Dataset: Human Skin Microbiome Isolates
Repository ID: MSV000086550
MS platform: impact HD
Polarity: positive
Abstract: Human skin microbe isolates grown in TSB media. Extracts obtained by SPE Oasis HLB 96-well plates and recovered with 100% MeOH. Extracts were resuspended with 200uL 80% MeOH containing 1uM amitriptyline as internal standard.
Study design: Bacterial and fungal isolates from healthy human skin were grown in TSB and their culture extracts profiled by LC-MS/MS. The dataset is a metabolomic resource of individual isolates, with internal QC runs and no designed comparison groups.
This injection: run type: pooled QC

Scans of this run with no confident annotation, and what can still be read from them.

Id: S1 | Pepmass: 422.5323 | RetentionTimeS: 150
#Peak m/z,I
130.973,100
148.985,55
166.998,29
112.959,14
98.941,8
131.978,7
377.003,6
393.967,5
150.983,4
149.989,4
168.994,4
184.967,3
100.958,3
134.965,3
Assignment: Reads as inorganic or metal-containing ion.

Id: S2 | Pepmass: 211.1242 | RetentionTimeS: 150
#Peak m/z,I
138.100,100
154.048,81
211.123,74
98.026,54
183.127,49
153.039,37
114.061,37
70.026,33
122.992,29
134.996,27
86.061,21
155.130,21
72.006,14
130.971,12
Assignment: Unknown.

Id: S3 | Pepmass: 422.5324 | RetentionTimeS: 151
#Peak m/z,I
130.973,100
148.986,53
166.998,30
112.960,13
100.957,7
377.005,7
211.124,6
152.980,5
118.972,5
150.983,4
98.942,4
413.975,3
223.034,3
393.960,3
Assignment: Reads as inorganic or metal-containing ion.

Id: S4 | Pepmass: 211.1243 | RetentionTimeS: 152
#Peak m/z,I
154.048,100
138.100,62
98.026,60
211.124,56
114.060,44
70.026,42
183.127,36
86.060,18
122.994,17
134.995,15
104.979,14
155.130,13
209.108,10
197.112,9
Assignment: Unknown.

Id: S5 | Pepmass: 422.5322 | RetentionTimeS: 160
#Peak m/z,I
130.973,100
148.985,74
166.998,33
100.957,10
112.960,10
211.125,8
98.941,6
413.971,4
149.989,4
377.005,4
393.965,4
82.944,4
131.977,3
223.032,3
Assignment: Reads as inorganic or metal-containing ion.

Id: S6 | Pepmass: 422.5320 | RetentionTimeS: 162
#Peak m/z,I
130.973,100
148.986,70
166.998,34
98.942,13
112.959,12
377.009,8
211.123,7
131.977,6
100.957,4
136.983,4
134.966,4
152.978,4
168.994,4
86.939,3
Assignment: Reads as inorganic or metal-containing ion.

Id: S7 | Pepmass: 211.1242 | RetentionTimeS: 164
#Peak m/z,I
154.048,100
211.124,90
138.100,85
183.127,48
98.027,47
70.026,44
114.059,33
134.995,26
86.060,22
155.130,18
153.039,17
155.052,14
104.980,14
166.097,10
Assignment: Not annotated.

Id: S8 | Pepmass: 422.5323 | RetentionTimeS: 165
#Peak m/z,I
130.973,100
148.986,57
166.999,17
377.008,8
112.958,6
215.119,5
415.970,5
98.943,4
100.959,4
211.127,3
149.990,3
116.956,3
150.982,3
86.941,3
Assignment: Reads as inorganic or metal-containing ion.

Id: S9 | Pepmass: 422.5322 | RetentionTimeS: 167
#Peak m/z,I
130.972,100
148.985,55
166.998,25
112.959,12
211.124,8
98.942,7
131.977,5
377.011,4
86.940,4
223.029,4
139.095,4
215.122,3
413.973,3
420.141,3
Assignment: Reads as inorganic or metal-containing ion.

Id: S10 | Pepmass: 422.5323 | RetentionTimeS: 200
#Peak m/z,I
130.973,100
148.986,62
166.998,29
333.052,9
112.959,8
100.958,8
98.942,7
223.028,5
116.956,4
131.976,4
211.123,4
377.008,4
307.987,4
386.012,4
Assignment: Reads as inorganic or metal-containing ion.

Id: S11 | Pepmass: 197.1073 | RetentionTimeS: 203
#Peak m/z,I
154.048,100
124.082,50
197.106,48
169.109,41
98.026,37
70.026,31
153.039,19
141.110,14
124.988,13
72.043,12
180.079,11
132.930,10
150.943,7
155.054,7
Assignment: Neutral losses: NH3 to 180.079.

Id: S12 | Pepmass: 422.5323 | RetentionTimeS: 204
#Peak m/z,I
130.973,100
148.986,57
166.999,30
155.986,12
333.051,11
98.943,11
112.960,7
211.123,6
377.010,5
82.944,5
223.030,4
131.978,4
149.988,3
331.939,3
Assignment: Reads as inorganic or metal-containing ion.

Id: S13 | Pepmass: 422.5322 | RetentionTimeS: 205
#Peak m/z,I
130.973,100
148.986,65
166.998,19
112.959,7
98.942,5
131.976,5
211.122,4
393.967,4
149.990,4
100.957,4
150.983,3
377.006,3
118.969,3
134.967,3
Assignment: Reads as inorganic or metal-containing ion.

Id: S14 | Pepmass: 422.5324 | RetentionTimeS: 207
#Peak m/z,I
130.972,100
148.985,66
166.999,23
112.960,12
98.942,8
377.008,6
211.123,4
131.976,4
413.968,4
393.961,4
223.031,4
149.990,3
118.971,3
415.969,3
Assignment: Reads as inorganic or metal-containing ion.

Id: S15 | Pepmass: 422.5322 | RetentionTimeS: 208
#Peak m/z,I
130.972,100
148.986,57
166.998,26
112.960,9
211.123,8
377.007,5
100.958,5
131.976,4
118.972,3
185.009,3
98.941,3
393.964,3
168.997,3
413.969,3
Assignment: Reads as inorganic or metal-containing ion.

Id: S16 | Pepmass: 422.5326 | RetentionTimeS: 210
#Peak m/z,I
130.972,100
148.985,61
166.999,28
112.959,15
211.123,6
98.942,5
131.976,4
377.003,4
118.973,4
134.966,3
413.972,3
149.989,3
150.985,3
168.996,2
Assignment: Reads as inorganic or metal-containing ion.

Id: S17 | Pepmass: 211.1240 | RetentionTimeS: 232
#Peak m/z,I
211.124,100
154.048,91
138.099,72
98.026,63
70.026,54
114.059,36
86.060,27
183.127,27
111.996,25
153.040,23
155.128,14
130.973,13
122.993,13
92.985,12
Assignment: No confident match or formula.

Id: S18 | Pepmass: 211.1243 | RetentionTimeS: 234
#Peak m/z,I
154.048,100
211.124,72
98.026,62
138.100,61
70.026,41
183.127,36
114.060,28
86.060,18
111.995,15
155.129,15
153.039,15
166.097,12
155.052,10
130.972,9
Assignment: No annotation.

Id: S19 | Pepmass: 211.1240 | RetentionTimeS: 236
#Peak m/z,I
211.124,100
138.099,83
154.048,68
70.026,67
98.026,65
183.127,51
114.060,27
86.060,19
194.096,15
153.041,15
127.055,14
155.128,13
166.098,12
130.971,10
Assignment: Not annotated.

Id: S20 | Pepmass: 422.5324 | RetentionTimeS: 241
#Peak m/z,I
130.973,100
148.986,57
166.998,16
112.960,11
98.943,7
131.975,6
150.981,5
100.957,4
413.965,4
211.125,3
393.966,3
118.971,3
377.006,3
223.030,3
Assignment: Reads as inorganic or metal-containing ion.

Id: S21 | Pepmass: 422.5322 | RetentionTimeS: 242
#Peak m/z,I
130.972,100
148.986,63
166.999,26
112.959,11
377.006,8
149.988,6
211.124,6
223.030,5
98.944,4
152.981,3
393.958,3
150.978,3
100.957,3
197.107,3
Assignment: Reads as inorganic or metal-containing ion.

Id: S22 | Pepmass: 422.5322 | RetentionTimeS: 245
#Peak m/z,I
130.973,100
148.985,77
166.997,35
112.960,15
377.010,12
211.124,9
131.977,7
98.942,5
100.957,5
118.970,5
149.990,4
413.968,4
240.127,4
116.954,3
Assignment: Reads as inorganic or metal-containing ion.

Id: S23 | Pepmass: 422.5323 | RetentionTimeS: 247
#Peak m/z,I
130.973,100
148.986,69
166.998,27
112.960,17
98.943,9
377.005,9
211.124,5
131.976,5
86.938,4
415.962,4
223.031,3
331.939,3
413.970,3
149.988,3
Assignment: Reads as inorganic or metal-containing ion.

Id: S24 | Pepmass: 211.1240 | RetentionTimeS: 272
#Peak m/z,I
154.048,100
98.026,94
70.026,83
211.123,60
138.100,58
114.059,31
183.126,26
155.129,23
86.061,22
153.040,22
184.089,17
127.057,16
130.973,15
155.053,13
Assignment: Not annotated.

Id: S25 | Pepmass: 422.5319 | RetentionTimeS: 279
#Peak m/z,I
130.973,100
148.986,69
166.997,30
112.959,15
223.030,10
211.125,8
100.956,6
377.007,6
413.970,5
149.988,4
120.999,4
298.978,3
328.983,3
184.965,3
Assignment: Reads as inorganic or metal-containing ion.

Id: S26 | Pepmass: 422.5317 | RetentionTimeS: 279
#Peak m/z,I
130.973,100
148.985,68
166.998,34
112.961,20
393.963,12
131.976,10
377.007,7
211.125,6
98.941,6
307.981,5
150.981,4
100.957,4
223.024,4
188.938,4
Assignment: Reads as inorganic or metal-containing ion.

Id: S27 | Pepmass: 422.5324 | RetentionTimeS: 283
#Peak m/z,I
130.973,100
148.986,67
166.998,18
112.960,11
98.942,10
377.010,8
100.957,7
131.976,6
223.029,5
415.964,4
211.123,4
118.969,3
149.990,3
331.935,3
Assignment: Reads as inorganic or metal-containing ion.

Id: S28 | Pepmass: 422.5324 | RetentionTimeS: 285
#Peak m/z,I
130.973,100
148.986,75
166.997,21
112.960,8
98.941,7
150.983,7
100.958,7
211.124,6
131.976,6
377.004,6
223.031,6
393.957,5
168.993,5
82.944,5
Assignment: Reads as inorganic or metal-containing ion.

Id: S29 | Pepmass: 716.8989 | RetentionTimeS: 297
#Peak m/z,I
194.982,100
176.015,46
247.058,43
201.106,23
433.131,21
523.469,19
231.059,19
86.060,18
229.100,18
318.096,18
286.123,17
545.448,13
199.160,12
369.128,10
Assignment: By mass alone: 86.060 C4H8NO+.
